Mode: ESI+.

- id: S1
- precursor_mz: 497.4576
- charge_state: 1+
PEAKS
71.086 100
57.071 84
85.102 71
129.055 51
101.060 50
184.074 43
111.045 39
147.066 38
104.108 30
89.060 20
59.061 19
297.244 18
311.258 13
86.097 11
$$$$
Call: Fragments with one fitting formula: 104.108 C5H14NO+, 89.060 C4H9O2+, 86.097 C5H12N+, 85.102 C6H13+, 71.086 C5H11+, 59.061 C2H7N2+, 57.071 C4H9+. Often a marker: 104.108 (choline), 89.060 (polyethylene glycol unit); isomers are possible. RT = 5.3 min

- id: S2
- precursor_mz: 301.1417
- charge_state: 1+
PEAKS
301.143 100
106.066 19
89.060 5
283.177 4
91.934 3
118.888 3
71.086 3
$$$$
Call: Fragments with one fitting formula: 106.066 C7H8N+, 89.060 C4H9O2+, 71.086 C5H11+. Often a marker: 89.060 (polyethylene glycol unit); isomers are possible. RT = 5.2 min

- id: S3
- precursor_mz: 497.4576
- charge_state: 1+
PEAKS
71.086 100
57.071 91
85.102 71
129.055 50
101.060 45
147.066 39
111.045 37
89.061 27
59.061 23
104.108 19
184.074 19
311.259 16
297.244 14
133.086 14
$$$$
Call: Fragments with one fitting formula: 104.108 C5H14NO+, 89.061 C4H9O2+, 85.102 C6H13+, 71.086 C5H11+, 59.061 C2H7N2+, 57.071 C4H9+. Often a marker: 104.108 (choline), 89.061 (polyethylene glycol unit); isomers are possible. RT = 5.5 min

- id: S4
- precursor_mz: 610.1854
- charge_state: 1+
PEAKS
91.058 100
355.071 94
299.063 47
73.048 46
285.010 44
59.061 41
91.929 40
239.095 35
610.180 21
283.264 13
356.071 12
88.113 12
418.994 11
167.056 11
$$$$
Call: Likely siloxane background ion. (p = 0.95). RT = 5.5 min

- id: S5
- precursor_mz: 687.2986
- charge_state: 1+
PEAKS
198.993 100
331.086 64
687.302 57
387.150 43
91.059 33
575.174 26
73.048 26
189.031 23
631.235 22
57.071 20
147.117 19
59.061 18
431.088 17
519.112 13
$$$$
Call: Neutral losses: C4H8 to 631.235. Fragments with one fitting formula: 147.117 C11H15+, 59.061 C2H7N2+, 57.071 C4H9+. RT = 5.5 min

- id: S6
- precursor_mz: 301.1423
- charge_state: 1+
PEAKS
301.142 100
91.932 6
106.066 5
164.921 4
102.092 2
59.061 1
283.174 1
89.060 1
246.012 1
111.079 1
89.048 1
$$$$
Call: Fragments with one fitting formula: 106.066 C7H8N+, 89.060 C4H9O2+, 59.061 C2H7N2+. Often a marker: 89.060 (polyethylene glycol unit); isomers are possible. RT = 5.4 min

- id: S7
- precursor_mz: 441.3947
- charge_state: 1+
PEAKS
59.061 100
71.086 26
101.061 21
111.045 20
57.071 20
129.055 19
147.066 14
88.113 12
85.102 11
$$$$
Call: Likely formula C27H52O4 ([M+H]+, ion C27H53O4+). Likely class: Fatty Acyls. (p = 0.90). RT = 5.4 min.
Candidates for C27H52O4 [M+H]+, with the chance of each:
  CCCCCCCCCCCCCOC(=O)CCCCC(=O)OCCCCCCCC (in silico), p=0.14
  other, p=0.86
Peak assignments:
  147.066 C6H11O4+
  129.055 C6H9O3+
  111.045 C6H7O2+
  101.061 C5H9O2+
  85.102 C6H13+
  71.086 C5H11+
  57.071 C4H9+

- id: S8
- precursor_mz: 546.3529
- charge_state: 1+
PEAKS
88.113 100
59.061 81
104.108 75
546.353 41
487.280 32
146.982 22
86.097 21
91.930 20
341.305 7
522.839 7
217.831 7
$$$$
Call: Probably LPC 18:0, C26H54NO7P, as [M+Na]+. (p = 0.87). RT = 5.4 min.
Peak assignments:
  546.353 C26H54NNaO7P+ (precursor)
  487.280 C23H45NaO7P+ (C3H9N lost)
  341.305 C21H41O3+
  146.982 C2H5NaO4P+
  104.108 C5H14NO+
  88.113 C5H14N+
  86.097 C5H12N+

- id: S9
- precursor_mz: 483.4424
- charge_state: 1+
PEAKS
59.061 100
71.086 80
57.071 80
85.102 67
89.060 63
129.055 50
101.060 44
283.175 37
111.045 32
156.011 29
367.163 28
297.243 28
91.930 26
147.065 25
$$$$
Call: Likely formula C30H58O4 ([M+H]+, ion C30H59O4+). Likely class: Fatty Acyls. (p = 0.73). RT = 5.4 min.
Candidates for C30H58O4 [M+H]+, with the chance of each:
  bis(10-methylundecyl) hexanedioate, CC(C)CCCCCCCCCOC(=O)CCCCC(=O)OCCCCCCCCCC(C)C, p=0.07
  didodecyl hexanedioate, CCCCCCCCCCCCOC(=O)CCCCC(=O)OCCCCCCCCCCCC, p=0.04
  other, p=0.89
Peak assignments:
  297.243 C18H33O3+ (C12H26O lost)
  147.065 C6H11O4+
  129.055 C6H9O3+
  111.045 C6H7O2+
  101.060 C5H9O2+
  85.102 C6H13+
  71.086 C5H11+
  57.071 C4H9+

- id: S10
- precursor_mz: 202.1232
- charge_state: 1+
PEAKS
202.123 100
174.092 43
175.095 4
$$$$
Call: Tentatively 6-ethoxy-2,4-dimethylquinoline, CCOc1ccc2nc(C)cc(C)c2c1 (C13H15NO, [M+H]+). (p = 0.66). RT = 5.4 min.
Candidates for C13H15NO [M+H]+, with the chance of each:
  6-ethoxy-2,4-dimethylquinoline, CCOc1ccc2nc(C)cc(C)c2c1, p=0.66
  other, p=0.34
Peak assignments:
  202.123 C13H16NO+ (precursor)
  174.092 C11H12NO+ (C2H4 lost)

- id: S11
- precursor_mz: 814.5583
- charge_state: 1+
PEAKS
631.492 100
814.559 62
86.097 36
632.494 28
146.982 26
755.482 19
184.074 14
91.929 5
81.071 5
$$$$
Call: Probably PC 34:1;O2, C42H82NO10P, as [M+Na]+. (p = 0.79). RT = 5.2 min.
Peak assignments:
  814.559 C42H82NNaO10P+ (precursor)
  755.482 C39H73NaO10P+ (C3H9N lost)
  146.982 C2H5NaO4P+
  86.097 C5H12N+
  81.071 C6H9+

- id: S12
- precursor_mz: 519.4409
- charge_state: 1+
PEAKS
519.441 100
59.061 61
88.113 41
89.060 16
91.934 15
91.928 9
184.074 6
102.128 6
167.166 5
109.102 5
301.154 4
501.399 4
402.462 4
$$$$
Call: Ion formula C31H60NaO4+; adduct and structure open. Another ion of the same compound would help confirm this. Much of the strong signal is not assigned to this ion. RT = 5.4 min

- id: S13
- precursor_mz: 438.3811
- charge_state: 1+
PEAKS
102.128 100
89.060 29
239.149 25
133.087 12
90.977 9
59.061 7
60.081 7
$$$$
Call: Ion formula probably C23H52NO6+. Likely class: Organooxygen compounds. (p = 0.76). RT = 5.4 min.
Peak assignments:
  239.149 C10H23O6+ (C13H29N lost)

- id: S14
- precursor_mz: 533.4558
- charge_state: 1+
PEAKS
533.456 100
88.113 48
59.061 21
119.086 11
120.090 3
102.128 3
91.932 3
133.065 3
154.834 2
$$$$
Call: Ion formula C32H62NaO4+; adduct and structure open. Another ion of the same compound would help confirm this. RT = 5.4 min

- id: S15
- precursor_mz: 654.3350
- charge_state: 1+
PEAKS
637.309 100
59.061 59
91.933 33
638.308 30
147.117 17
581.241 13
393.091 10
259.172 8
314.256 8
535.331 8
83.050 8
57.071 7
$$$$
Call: Ion formula probably C33H54NO8P2+. This scan alone may not settle the call. (p = 0.73). RT = 5.4 min.
Peak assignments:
  638.308 C32H50NO8P2+ (CH4 lost)
  637.309 C33H51O8P2+ (NH3 lost)
  259.172 C17H23O2+
  147.117 C11H15+
  83.050 C5H7O+
  57.071 C4H9+

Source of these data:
Species: Homo sapiens
MS platform: Q-Exactive
Preparation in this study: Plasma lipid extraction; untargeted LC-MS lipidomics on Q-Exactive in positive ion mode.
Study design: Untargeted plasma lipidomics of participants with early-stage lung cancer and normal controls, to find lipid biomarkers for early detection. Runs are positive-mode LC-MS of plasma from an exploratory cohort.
Method: positive mode LC-MS, Q-Exactive
Material: plasma
Clinical group: early-stage lung cancer
Project: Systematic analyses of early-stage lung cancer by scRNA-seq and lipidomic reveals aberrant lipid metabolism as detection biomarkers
